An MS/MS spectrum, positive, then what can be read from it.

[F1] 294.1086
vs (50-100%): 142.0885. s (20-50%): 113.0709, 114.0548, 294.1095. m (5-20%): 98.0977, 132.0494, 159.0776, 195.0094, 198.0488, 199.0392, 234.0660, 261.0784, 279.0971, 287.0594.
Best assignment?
Ion formula probably C11H17N3NaO5+. Another ion of the same compound would help confirm this. Estimated probability 0.83. Eluted at 3.2 min.
Assigned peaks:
- 98.0977: C6H12N+
- 142.0885: C7H12NO2+
- 198.0488: C5H9N3NaO4+
- 294.1095: C11H17N3NaO5+ precursor

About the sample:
Acquired on: maXis
Run type: standard
Method: maXis Q-ToF LC-MS/MS
Material: synthetic conjugated bile acid mixture (bile acids CA, CDCA, DCA, HDCA, UDCA, muricholic acids with amino acids)
Data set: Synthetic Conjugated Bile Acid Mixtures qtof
